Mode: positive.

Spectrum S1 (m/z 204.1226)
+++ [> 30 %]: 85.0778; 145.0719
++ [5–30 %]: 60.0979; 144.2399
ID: Best ion formula, uncertain: C9H18NO4+. A better scan would help confirm this. Much of the strong signal is not assigned to this ion. RT 2.8 min.

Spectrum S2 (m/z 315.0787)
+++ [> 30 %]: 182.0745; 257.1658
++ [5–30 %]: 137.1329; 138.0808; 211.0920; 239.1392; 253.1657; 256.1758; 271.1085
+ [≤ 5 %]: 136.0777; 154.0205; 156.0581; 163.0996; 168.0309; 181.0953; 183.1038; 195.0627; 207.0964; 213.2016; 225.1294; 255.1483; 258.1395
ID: Best ion formula, uncertain: C10H16N2NaO8+. A better scan would help confirm this. Much of the strong signal is not assigned to this ion. RT 2.5 min.

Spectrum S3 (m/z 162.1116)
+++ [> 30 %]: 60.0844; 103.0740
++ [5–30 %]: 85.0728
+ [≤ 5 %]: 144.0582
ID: Best ion formula, uncertain: C7H16NO3+. A better scan would help confirm this. RT 2.1 min.
Annotated peaks: 103.0740 = C5H11O2+ (C2H5NO lost)

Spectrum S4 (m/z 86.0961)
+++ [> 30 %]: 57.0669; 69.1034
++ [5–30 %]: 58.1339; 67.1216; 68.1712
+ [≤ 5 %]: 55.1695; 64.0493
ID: Best ion formula, uncertain: C5H12N+. A better scan would help confirm this. Much of the strong signal is not assigned to this ion. RT 4.7 min.

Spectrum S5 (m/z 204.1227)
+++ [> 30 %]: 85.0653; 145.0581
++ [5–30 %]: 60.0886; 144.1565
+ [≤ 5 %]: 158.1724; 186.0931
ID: Best ion formula, uncertain: C9H18NO4+. A better scan would help confirm this. Much of the strong signal is not assigned to this ion. RT 2.9 min.

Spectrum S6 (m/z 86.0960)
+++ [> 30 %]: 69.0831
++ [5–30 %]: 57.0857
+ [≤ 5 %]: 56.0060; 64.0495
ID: Best ion formula, uncertain: C5H12N+. A better scan would help confirm this. Much of the strong signal is not assigned to this ion. RT 4.6 min.

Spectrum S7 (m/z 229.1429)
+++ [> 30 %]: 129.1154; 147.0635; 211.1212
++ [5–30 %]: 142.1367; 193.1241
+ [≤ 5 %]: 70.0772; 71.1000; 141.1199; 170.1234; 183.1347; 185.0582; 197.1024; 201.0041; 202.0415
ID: The ion is C12H21O4+. A better scan would help confirm this. Much of the strong signal is not assigned to this ion. RT 3.7 min.

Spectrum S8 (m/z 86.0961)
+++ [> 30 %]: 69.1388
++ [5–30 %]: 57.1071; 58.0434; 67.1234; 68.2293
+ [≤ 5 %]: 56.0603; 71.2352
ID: Best ion formula, uncertain: C5H12N+. A better scan would help confirm this. Much of the strong signal is not assigned to this ion. RT 4.6 min.

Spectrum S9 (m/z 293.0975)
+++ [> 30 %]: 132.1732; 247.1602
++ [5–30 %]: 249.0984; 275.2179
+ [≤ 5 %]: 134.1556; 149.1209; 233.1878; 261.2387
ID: Best ion formula, uncertain: C10H17N2O8+. This ion alone may not settle the call. Much of the strong signal is not assigned to this ion. RT 4.6 min.

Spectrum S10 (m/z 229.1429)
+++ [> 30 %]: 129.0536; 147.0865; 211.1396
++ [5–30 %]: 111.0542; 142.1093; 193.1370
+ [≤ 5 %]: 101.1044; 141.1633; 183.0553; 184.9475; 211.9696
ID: Best ion formula, uncertain: C12H21O4+. A better scan would help confirm this. Much of the strong signal is not assigned to this ion. RT 4.1 min.

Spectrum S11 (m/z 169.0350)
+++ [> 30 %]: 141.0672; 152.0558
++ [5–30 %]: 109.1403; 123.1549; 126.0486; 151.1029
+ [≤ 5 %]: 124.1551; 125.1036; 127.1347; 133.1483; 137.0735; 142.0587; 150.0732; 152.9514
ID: Best ion formula, uncertain: C5H5N4O3+. A better scan would help confirm this. Much of the strong signal is not assigned to this ion. RT 2.9 min.

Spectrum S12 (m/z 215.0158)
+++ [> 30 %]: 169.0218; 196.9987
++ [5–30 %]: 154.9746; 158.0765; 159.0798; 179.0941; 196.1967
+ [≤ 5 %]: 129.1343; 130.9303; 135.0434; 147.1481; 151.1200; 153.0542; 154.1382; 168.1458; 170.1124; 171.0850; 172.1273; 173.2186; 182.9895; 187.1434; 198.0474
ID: The ion is C6H8NaO7+. A better scan would help confirm this. Much of the strong signal is not assigned to this ion. RT 3.6 min.

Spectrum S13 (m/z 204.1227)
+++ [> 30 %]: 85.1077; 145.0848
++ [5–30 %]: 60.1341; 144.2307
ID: Best ion formula, uncertain: C9H18NO4+. A better scan would help confirm this. Much of the strong signal is not assigned to this ion. RT 2.8 min.

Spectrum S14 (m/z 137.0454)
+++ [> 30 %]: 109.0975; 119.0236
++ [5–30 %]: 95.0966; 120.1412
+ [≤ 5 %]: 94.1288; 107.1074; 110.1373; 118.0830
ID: Best ion formula, uncertain: C5H5N4O+. A better scan would help confirm this. Much of the strong signal is not assigned to this ion. RT 3.7 min.

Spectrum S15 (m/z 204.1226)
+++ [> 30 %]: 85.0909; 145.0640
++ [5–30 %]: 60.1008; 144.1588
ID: Best ion formula, uncertain: C9H18NO4+. A better scan would help confirm this. Much of the strong signal is not assigned to this ion. RT 2.8 min.

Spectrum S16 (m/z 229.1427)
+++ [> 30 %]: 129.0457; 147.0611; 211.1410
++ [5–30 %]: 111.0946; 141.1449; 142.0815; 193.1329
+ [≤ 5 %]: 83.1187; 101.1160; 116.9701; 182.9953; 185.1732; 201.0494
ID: Best ion formula, uncertain: C12H21O4+. A better scan would help confirm this. Much of the strong signal is not assigned to this ion. RT 4.5 min.

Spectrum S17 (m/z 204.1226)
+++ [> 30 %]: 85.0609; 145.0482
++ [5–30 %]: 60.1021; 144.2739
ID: Best ion formula, uncertain: C9H18NO4+. A better scan would help confirm this. Much of the strong signal is not assigned to this ion. RT 2.8 min.

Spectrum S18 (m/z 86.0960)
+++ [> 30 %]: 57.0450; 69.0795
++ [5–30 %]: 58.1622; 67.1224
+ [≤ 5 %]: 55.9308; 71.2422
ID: Best ion formula, uncertain: C5H12N+. A better scan would help confirm this. Much of the strong signal is not assigned to this ion. RT 4.7 min.

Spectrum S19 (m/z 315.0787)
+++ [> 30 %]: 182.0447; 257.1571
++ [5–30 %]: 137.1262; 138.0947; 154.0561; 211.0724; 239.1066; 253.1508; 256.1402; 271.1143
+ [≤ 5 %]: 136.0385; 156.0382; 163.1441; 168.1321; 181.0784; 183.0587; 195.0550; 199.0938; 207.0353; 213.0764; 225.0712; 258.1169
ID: Best ion formula, uncertain: C10H16N2NaO8+. A better scan would help confirm this. Much of the strong signal is not assigned to this ion. RT 2.1 min.

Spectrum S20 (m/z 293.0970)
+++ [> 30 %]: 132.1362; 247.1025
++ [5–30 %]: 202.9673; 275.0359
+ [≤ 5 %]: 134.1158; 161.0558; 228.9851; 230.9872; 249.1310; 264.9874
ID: Best ion formula, uncertain: C10H17N2O8+. This ion alone may not settle the call. Much of the strong signal is not assigned to this ion. RT 3.6 min.

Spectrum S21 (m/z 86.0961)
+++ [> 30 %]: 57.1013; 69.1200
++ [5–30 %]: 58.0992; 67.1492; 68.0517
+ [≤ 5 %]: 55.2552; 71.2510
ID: The ion is C5H12N+. A better scan would help confirm this. Much of the strong signal is not assigned to this ion. RT 4.7 min.

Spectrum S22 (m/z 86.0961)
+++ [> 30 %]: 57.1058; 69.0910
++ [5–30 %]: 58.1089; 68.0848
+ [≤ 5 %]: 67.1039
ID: Best ion formula, uncertain: C5H12N+. A better scan would help confirm this. Much of the strong signal is not assigned to this ion. RT 4.6 min.

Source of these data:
Source: Homo sapiens
MS platform: LTQ Orbitrap Velos (Thermo Scientific)
Study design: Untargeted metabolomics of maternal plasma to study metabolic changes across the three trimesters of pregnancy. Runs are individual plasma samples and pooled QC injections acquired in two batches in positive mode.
Sample: material: maternal plasma
Project: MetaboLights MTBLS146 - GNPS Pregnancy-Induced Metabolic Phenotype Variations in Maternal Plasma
Tags: Homo sapiens
